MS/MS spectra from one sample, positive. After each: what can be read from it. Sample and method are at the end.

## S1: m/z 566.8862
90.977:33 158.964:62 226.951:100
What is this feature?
Reads as inorganic or metal-containing ion. Eluted at 11.9 min.

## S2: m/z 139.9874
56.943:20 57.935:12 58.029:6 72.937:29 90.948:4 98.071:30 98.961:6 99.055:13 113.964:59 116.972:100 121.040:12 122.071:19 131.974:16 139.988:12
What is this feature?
Reads as inorganic or metal-containing ion. This scan alone may not settle the call. Eluted at 11.9 min.

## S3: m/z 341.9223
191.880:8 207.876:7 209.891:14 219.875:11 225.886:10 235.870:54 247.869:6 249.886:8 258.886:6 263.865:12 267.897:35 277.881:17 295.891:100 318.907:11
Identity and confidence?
Reads as inorganic or metal-containing ion. Eluted at 11.9 min.

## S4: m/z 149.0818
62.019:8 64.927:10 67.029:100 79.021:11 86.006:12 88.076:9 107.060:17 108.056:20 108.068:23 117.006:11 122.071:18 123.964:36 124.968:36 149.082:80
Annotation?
Neutral losses: HCN to 122.071. C7H9N4+; most likely C7H8N4 as [M+H]+. No structure assigned. This scan alone may not settle the call. Eluted at 12.0 min.
Possible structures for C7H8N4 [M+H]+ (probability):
11% 3,4-dimethylpyrazolo[5,1-c][1,2,4]triazine, Cc1nnc2ccnn2c1C
4% (4,6-Dimethylpyrimidin-2-yl)cyanamide, Cc1cc(C)nc(NC#N)n1
3% 4-amino-2,6-dimethylpyrimidine-5-carbonitrile, Cc1nc(C)c(C#N)c(N)n1
82% other

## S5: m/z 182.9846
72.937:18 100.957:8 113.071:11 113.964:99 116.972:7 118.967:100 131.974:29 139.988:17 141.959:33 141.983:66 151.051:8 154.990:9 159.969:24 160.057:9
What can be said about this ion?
Reads as inorganic or metal-containing ion. Eluted at 11.9 min.

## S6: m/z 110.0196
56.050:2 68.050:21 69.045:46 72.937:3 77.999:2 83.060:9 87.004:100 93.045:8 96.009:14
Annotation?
Probably not a sample metabolite as such: magnesium adduct ion, MgC2H4N3O+. This scan alone may not settle the call. Eluted at 11.9 min.

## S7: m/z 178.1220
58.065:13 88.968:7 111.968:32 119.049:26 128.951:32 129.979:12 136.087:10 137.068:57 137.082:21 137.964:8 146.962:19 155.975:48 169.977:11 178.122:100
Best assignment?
Neutral losses: C3H9N to 119.049. Ion formula probably C11H16NO+. This scan alone may not settle the call. Much of the strong signal is not assigned to this ion. Eluted at 11.9 min.

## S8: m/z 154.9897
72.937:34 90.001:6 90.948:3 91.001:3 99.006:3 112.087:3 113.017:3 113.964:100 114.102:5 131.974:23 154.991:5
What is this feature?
Probably not a sample metabolite as such: iron adduct ion, FeC4H7N2O+. Eluted at 12.0 min.

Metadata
Species: Hyaena hyaena
MS platform: Q Exactive
Extract: 50% methanol
Material: feces
Method: LC-MS/MS, Q Exactive, DDA
Project: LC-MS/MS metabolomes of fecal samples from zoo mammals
